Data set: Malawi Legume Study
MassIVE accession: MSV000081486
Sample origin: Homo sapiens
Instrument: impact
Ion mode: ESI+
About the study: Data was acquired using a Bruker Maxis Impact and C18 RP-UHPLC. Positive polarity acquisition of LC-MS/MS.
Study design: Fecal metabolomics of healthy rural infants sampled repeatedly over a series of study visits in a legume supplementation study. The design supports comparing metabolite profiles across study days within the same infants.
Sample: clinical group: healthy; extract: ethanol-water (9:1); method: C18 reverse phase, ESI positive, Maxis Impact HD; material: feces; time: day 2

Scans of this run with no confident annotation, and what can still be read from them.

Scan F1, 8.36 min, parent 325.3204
285.297:31 284.909:5 284.296:100[C18H38NO+ (loss of C2H3N)] 279.899:6 266.292:7 257.892:5 90.975:17
Interpretation: Tentative composition C20H41N2O+. A better scan would help confirm this. (p = 0.84)

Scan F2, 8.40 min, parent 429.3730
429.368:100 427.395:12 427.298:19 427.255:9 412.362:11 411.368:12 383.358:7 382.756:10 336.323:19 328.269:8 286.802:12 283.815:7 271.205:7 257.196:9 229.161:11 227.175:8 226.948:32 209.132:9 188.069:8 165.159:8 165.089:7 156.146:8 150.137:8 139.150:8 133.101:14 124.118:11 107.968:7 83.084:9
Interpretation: Tentative composition C29H49O2+.

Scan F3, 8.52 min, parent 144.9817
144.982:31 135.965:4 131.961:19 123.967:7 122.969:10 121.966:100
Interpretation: Reads as inorganic or metal-containing ion. (p = 0.80)

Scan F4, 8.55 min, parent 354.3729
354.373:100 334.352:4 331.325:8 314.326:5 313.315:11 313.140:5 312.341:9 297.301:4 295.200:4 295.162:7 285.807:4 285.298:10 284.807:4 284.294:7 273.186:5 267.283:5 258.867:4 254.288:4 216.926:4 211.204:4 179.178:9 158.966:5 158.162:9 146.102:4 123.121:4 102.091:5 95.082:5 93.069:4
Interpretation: Tentative composition C23H48NO+. A better scan would help confirm this.

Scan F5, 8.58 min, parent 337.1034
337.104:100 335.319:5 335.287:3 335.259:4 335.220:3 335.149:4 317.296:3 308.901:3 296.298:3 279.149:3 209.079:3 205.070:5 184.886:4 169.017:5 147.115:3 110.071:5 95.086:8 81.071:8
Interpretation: Tentative composition C18H18NaO5+. A better scan would help confirm this.

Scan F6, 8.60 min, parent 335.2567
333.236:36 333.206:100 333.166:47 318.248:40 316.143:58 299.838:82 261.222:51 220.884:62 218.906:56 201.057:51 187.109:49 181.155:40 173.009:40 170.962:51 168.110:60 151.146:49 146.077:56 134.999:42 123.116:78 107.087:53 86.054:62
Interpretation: The ion is C21H35O3+. A better scan would help confirm this. Some main peaks are unassigned, so the spectrum may be mixed.

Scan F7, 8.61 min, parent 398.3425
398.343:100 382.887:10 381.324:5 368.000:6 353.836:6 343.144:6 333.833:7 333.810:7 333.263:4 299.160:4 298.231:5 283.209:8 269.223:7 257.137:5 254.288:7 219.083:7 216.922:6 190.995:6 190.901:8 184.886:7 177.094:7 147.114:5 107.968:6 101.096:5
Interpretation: Tentative composition C27H44NO+. A better scan would help confirm this.

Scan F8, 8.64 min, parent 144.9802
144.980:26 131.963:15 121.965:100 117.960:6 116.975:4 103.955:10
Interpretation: Reads as inorganic or metal-containing ion. (p = 0.80)

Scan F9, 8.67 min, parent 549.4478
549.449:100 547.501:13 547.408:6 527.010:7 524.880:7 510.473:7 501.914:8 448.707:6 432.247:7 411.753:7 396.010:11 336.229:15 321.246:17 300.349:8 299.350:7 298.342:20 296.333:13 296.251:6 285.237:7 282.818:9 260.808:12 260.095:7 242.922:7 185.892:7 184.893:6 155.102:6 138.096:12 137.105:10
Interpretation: Tentative composition C32H62NaO5+. Another ion of the same compound would help confirm this.

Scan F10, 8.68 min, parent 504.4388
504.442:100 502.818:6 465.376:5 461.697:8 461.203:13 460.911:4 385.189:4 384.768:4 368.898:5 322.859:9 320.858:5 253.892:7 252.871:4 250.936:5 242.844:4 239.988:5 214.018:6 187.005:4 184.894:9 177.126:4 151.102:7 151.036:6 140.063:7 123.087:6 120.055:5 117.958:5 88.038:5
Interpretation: The ion is C30H59NNaO3+. Another ion of the same compound would help confirm this.

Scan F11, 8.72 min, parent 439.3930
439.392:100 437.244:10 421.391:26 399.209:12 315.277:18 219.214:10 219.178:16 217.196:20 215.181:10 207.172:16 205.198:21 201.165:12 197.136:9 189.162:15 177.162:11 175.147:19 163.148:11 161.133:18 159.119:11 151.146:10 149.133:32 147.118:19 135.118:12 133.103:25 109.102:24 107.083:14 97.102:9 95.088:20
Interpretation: Tentative composition C31H51O+.

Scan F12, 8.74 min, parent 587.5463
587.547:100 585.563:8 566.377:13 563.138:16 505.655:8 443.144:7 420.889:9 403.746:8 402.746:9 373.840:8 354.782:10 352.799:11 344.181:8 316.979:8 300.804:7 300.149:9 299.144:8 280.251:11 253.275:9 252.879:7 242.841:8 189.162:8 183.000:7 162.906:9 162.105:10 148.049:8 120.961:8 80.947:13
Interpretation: Tentative composition C36H72N2NaO2+. Another ion of the same compound would help confirm this.

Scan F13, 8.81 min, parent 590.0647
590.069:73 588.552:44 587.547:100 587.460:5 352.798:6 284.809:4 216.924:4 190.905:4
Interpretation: Reads as inorganic or metal-containing ion. (p = 0.80)

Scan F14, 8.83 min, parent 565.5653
565.569:100[precursor] 563.421:5 563.368:15 563.312:4 547.560:5[C36H71N2O+ (loss of H2O)] 424.741:5 353.793:5 352.795:4 346.791:4 327.336:12[C20H43N2O+] 311.314:15 310.308:80[C20H40NO+] 309.325:15[C20H41N2+] 299.307:12[C18H39N2O+] 284.286:4 283.277:10[C17H35N2O+] 283.254:4 282.282:69[C18H36NO+] 281.300:11 263.023:4 252.275:5 226.950:10 190.902:6 175.147:6[C13H19+] 160.118:6 158.967:7 125.030:4 106.965:4
Interpretation: Tentative composition C36H73N2O2+. (p = 0.56).
Candidates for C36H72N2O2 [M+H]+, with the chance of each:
0.22 N-[2-(hexadecanoylamino)ethyl]octadecanamide, CCCCCCCCCCCCCCCCCC(=O)NCCNC(=O)CCCCCCCCCCCCCCC
0.08 N-[4-(hexadecanoylamino)butyl]hexadecanamide, CCCCCCCCCCCCCCCC(=O)NCCCCNC(=O)CCCCCCCCCCCCCCC
0.70 something else

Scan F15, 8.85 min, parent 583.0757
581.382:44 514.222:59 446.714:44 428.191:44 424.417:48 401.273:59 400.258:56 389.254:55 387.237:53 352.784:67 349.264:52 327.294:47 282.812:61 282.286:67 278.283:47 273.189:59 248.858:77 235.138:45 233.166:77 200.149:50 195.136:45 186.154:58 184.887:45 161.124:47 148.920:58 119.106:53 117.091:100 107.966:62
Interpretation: Reads as inorganic or metal-containing ion. A better scan would help confirm this. (p = 0.74)

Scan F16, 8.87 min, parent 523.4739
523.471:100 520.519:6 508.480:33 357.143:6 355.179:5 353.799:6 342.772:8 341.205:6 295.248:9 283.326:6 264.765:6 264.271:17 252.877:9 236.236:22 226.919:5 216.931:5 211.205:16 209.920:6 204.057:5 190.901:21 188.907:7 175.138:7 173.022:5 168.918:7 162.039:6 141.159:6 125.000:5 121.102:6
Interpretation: The ion is C33H63O4+. Another ion of the same compound would help confirm this.

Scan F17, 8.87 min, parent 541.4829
525.476:10 524.516:9 524.473:33 524.440:11 523.474:61[C33H63O4+ (loss of H2O)] 523.351:9 498.989:7 428.836:7 373.875:7 371.146:11 327.001:7 324.805:7 314.279:28 313.274:100[C19H37O3+] 285.245:97[C17H33O3+] 283.295:7 264.274:13 256.269:10 241.279:10 232.082:7 226.889:8 194.093:7 151.148:9[C11H19+] 117.091:8[C6H13O2+] 90.976:8 84.063:7 80.948:8 79.054:8[C6H7+]
Interpretation: C33H65O5+; most likely C33H64O5 as [M+H]+. No structure assigned. (p = 0.82)

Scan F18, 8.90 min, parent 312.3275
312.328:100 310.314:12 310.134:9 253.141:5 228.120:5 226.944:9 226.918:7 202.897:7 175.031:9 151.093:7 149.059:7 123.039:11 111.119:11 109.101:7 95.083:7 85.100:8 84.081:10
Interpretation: Tentative composition C20H42NO+. A better scan would help confirm this.

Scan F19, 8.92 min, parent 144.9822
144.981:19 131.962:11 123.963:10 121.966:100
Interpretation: Reads as inorganic or metal-containing ion. (p = 0.80)
